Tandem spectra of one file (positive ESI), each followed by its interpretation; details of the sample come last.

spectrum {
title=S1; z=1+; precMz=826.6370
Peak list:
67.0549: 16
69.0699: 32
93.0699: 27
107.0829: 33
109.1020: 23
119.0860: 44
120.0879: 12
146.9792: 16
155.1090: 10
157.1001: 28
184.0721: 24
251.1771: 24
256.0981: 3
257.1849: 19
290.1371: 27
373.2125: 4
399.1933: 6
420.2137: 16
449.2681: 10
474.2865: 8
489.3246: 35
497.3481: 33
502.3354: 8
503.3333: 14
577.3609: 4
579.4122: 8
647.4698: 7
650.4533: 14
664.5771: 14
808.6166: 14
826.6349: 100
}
Low-mass fragments fit 119.0860 C9H11+, 109.1020 C8H13+, 93.0699 C7H9+, 69.0699 C5H9+, 67.0549 C5H7+. RT = 12.1 min

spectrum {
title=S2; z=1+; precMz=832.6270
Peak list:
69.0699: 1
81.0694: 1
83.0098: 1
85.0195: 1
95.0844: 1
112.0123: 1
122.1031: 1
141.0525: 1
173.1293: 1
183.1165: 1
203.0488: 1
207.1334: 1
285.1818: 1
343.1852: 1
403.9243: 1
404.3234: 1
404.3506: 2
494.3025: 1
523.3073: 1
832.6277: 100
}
Probably HexCer 41:3;O3, C47H87NO9, as [M+Na]+. This scan alone may not settle the call. RT = 12.1 min.
Fragment ions: 69.0699 = C5H9+ | 81.0694 = C6H9+ | 83.0098 = C2H4NaO2+ | 141.0525 = C5H10NaO3+ | 183.1165 = C14H15+ | 285.1818 = C17H26NaO2+ | 832.6277 = C47H87NNaO9+ (precursor)

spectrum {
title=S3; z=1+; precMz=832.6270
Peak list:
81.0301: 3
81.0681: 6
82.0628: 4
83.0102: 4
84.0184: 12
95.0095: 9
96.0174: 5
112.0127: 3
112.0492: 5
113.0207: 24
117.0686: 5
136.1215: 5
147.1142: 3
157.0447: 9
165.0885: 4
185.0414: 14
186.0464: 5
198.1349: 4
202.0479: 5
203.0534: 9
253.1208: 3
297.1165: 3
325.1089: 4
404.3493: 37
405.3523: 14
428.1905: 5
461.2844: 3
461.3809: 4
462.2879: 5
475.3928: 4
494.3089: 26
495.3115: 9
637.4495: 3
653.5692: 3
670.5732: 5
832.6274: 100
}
Probably HexCer 41:3;O3, C47H87NO9, as [M+Na]+. This scan alone may not settle the call. RT = 12.1 min.
Fragment ions: 81.0301 = C3H6NaO+ | 82.0628 = C3H9NNa+ | 83.0102 = C2H4NaO2+ | 95.0095 = C3H4NaO2+ | 113.0207 = C3H6NaO3+ | 165.0885 = C8H14NaO2+ | 185.0414 = C6H10NaO5+ | 202.0479 = C9H9NNaO3+ | 203.0534 = C6H12NaO6+ | 297.1165 = C11H21O9+ | 404.3493 = C24H47NNaO2+ | 461.3809 = C26H53O6+ | 670.5732 = C41H77NNaO4+ | 832.6274 = C47H87NNaO9+ (precursor)

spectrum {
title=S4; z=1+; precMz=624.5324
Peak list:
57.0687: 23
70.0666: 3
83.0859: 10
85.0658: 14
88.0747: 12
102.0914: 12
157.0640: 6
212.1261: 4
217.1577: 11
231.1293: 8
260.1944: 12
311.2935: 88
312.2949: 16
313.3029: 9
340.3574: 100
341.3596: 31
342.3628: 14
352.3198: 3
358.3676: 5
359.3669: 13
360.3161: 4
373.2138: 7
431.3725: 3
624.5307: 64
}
Low-mass fragments fit 102.0914 C5H12NO+, 83.0859 C6H11+. RT = 12.1 min

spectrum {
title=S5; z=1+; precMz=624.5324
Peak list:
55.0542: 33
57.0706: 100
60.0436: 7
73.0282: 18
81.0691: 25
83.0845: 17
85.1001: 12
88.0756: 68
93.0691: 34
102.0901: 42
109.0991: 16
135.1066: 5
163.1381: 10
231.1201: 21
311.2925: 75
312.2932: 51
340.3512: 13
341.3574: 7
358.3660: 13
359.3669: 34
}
Low-mass fragments fit 93.0691 C7H9+, 88.0756 C4H10NO+, 81.0691 C6H9+, 73.0282 C3H5O2+, 60.0436 C2H6NO+, 57.0706 C4H9+, 55.0542 C4H7+. RT = 12.2 min

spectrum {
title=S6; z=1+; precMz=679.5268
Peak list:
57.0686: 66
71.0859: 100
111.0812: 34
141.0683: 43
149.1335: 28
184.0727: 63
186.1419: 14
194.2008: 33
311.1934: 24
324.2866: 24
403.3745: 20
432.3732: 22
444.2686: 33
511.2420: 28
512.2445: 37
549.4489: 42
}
Low-mass fragments fit 111.0812 C7H11O+, 71.0859 C5H11+. RT = 12.2 min

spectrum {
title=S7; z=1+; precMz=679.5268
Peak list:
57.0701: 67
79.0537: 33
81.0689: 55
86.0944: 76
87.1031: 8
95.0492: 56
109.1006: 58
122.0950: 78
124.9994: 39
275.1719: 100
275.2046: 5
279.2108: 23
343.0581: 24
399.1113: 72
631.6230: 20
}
Low-mass fragments fit 109.1006 C8H13+, 95.0492 C6H7O+, 79.0537 C6H7+, 57.0701 C4H9+. RT = 12.2 min

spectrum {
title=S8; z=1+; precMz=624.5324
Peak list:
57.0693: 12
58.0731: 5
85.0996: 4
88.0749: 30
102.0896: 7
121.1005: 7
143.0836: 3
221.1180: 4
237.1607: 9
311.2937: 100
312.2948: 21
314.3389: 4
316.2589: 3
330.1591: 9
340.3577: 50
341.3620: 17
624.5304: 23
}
Low-mass fragments fit 121.1005 C9H13+, 88.0749 C4H10NO+, 57.0693 C4H9+. RT = 12.2 min

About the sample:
Sample origin: Tunicata
MS platform: 6545 Q-TOF LC/MS
Preparation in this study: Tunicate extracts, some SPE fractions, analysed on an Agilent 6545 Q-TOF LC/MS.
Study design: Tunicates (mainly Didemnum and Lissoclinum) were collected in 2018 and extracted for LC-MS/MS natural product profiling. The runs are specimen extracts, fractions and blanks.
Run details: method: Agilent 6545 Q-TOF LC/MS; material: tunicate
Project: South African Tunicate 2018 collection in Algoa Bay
